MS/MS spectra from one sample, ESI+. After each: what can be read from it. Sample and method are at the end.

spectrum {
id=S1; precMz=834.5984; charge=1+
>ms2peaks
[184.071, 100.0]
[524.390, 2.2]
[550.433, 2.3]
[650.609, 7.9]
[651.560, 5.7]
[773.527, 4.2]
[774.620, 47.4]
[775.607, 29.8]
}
Tentative composition C48H85NO8P+. Eluted at 1234 s.

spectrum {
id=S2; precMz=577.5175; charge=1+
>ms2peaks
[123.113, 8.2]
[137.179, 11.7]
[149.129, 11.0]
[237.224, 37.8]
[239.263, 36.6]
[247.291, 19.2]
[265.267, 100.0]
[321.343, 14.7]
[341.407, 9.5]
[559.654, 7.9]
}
Tentative composition C37H69O4+. Eluted at 1265 s.

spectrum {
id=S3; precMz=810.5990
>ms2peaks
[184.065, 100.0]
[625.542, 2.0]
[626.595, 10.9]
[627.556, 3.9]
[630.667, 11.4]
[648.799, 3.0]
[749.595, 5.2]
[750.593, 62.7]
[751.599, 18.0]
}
Tentative composition C46H85NO8P+. Estimated probability 0.82. Eluted at 1266 s.
Peak assignments: 750.593 C45H83O6P+•

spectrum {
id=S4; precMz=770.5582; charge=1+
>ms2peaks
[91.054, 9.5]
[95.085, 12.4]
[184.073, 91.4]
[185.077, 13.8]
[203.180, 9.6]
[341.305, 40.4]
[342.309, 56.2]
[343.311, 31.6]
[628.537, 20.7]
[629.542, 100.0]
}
Mass differences fit C2H8NO4P to 629.542. Small ions: 95.085 C7H11+, 91.054 C7H7+. Eluted at 1279 s.

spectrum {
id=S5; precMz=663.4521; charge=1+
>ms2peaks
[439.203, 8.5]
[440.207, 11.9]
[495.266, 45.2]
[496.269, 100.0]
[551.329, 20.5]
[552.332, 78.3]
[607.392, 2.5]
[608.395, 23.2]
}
[M+H]+ of C42H63O4P, probably Tris(2,4-di-tert-butylphenyl)phosphate, CC(C)(C)c1ccc(OP(=O)(Oc2ccc(C(C)(C)C)cc2C(C)(C)C)Oc2ccc(C(C)(C)C)cc2C(C)(C)C)c(C(C)(C)C)c1. Eluted at 1280 s.

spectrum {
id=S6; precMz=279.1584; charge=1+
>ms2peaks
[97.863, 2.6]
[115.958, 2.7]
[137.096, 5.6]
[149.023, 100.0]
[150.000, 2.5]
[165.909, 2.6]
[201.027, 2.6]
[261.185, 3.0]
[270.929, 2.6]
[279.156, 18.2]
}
Tentatively Dibutyl phthalate, CCCCOC(=O)c1ccccc1C(=O)OCCCC or a related isomer (C16H22O4, [M+H]+). Class: Benzene and substituted derivatives. A better scan would help confirm this. Estimated probability 0.57. Eluted at 1286 s.
Peak assignments: 137.096 C9H13O+; 149.023 C8H5O3+; 279.156 C16H23O4+ precursor
Candidates for C16H22O4 [M+H]+, with the chance of each: Dibutyl phthalate, CCCCOC(=O)c1ccccc1C(=O)OCCCC, p=0.57; Octyl hydrogen phthalate, CCCCCCCCOC(=O)c1ccccc1C(=O)O, p=0.05; MEHP, CCCCC(CC)COC(=O)c1ccccc1C(=O)O, p=0.03; Diisobutyl phthalate, CC(C)COC(=O)c1ccccc1C(=O)OCC(C)C, p=0.03; not listed, p=0.32

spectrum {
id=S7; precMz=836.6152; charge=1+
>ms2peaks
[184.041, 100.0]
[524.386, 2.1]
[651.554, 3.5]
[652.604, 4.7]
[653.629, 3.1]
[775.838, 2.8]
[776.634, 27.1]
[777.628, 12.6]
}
Tentative composition C48H87NO8P+. A better scan would help confirm this. Some main peaks are unassigned, so the spectrum may be mixed. Eluted at 1290 s.

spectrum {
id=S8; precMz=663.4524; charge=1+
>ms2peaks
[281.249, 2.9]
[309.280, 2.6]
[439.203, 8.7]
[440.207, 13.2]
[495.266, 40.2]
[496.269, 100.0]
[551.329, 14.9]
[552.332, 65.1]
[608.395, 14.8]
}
[M+H]+ of C42H63O4P, probably Tris(2,4-di-tert-butylphenyl)phosphate, CC(C)(C)c1ccc(OP(=O)(Oc2ccc(C(C)(C)C)cc2C(C)(C)C)Oc2ccc(C(C)(C)C)cc2C(C)(C)C)c(C(C)(C)C)c1. Eluted at 1291 s.

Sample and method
Organism or sample type: Homo sapiens
Instrument: LTQ Orbitrap Velos
Preparation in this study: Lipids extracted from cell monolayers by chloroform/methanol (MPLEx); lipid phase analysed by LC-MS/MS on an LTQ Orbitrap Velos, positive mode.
Extract: chloroform/methanol lipid phase (MPLEx)
Time: 48 h
Treatment: Ebola virus infection
Material: hepatocarcinoma cell line cells
Method: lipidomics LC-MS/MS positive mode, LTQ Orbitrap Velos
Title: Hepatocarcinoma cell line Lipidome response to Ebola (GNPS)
Tags: omics, lipidomics, Ebola
